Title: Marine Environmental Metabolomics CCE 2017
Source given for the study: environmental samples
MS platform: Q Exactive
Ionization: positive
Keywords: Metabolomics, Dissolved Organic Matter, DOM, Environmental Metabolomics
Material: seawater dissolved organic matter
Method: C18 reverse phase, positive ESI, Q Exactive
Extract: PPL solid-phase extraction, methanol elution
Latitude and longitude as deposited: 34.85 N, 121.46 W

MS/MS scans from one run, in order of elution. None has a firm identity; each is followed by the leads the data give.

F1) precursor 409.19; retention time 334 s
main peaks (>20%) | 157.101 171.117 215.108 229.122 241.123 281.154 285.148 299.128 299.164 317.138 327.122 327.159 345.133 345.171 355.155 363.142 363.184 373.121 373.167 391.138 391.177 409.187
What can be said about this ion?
Reads as calcium adduct ion (CaC17H36NO5Cl+). Confidence 0.65.

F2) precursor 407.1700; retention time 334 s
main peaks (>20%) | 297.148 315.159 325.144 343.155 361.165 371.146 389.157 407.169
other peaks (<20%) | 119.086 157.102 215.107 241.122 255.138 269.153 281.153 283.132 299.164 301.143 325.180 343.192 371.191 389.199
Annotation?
Fragments with one fitting formula: 157.102 C12H13+, 119.086 C9H11+.

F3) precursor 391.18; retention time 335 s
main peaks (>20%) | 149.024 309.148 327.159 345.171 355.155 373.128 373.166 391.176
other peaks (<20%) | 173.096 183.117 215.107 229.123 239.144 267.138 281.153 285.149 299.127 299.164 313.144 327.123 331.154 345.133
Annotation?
Unknown.

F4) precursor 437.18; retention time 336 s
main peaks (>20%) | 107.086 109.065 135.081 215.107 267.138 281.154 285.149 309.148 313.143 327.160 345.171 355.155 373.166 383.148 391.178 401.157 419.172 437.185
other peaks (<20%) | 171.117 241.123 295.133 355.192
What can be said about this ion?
Fragments with one fitting formula: 171.117 C13H15+, 135.081 C9H11O+, 109.065 C7H9O+, 107.086 C8H11+.

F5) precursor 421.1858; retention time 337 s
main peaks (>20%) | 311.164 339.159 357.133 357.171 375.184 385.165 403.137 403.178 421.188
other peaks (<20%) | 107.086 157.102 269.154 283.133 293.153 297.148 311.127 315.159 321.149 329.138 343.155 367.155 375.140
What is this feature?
Fragments with one fitting formula: 157.102 C12H13+, 107.086 C8H11+.

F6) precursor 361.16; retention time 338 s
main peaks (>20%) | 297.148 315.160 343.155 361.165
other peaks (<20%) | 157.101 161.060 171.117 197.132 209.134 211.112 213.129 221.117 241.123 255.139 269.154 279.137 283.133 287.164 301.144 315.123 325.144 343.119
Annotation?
Fragments with one fitting formula: 171.117 C13H15+, 157.101 C12H13+.

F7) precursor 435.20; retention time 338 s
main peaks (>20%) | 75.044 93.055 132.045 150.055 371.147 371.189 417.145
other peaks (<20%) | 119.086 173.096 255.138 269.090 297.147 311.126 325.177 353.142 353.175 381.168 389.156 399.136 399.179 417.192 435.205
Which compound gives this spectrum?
Fragments with one fitting formula: 119.086 C9H11+, 93.055 C3H9O3+, 75.044 C3H7O2+.

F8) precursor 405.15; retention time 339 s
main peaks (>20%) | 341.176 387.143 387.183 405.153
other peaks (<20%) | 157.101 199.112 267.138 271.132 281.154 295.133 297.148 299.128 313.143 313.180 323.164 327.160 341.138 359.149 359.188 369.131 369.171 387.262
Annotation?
Likely metal adduct ion. Confidence 0.74.

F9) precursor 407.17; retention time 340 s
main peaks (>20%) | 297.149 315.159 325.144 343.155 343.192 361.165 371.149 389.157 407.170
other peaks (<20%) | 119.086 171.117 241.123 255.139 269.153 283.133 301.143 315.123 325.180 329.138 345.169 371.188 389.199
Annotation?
Fragments with one fitting formula: 171.117 C13H15+, 119.086 C9H11+.

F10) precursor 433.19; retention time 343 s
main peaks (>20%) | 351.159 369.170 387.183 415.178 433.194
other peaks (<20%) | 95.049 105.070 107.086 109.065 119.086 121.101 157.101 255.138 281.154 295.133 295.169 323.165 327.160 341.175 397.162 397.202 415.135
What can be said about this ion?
Fragments with one fitting formula: 157.101 C12H13+, 121.101 C9H13+, 119.086 C9H11+, 109.065 C7H9O+, 107.086 C8H11+, 105.070 C8H9+, 95.049 C6H7O+.

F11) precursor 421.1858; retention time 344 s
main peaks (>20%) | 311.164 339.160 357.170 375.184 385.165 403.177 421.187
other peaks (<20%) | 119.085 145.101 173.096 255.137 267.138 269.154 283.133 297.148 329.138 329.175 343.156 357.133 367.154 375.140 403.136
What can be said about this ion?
Fragments with one fitting formula: 145.101 C11H13+, 119.085 C9H11+.

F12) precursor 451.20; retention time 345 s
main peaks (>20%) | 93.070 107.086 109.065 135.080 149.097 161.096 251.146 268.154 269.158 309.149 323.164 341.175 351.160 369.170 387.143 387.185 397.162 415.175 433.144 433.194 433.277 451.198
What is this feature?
Fragments with one fitting formula: 149.097 C10H13O+, 135.080 C9H11O+, 109.065 C7H9O+, 107.086 C8H11+, 93.070 C7H9+.

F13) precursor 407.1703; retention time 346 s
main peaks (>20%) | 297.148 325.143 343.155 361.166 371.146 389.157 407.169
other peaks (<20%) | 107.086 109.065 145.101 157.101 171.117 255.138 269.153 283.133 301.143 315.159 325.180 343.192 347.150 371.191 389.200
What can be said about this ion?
Fragments with one fitting formula: 171.117 C13H15+, 157.101 C12H13+, 145.101 C11H13+, 109.065 C7H9O+, 107.086 C8H11+.

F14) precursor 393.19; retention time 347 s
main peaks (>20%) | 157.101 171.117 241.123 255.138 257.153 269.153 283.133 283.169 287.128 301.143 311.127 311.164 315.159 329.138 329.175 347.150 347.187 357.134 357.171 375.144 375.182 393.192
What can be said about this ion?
Fragments with one fitting formula: 171.117 C13H15+, 157.101 C12H13+.

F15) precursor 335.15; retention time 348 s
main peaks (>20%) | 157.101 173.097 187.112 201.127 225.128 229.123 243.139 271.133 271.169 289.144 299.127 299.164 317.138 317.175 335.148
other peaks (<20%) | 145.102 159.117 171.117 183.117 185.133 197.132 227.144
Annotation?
Fragments with one fitting formula: 171.117 C13H15+, 159.117 C12H15+, 157.101 C12H13+, 145.102 C11H13+.

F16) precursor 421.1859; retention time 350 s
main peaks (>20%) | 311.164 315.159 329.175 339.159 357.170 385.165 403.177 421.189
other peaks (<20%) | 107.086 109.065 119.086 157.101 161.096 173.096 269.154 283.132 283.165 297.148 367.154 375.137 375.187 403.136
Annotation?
Fragments with one fitting formula: 157.101 C12H13+, 119.086 C9H11+, 109.065 C7H9O+, 107.086 C8H11+.

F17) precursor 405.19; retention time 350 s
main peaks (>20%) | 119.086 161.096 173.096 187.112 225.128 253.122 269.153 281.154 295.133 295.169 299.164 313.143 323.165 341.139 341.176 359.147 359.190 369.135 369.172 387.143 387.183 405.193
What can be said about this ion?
Fragments with one fitting formula: 119.086 C9H11+.

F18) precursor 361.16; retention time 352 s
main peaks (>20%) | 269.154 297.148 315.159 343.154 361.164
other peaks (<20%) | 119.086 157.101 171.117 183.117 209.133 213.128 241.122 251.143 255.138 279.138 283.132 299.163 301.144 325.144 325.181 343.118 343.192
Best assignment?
Fragments with one fitting formula: 171.117 C13H15+, 157.101 C12H13+, 119.086 C9H11+.

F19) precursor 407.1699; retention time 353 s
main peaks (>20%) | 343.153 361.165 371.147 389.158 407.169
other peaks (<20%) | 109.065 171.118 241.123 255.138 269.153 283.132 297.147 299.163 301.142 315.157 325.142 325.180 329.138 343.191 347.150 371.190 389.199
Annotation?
Fragments with one fitting formula: 171.118 C13H15+, 109.065 C7H9O+.

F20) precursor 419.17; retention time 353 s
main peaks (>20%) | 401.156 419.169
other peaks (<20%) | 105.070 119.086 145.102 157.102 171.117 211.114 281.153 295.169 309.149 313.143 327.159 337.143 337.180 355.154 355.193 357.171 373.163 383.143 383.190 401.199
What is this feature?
Fragments with one fitting formula: 171.117 C13H15+, 157.102 C12H13+, 145.102 C11H13+, 119.086 C9H11+, 105.070 C8H9+.

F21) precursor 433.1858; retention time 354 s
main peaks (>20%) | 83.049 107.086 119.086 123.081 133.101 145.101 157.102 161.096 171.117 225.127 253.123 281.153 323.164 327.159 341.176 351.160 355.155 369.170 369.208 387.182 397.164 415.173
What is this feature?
Fragments with one fitting formula: 171.117 C13H15+, 157.102 C12H13+, 145.101 C11H13+, 133.101 C10H13+, 123.081 C8H11O+, 119.086 C9H11+, 107.086 C8H11+, 83.049 C5H7O+.

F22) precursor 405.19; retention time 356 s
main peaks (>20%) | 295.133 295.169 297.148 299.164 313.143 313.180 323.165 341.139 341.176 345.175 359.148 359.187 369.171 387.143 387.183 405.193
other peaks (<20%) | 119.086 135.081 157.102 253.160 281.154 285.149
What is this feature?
Fragments with one fitting formula: 157.102 C12H13+, 135.081 C9H11O+, 119.086 C9H11+.
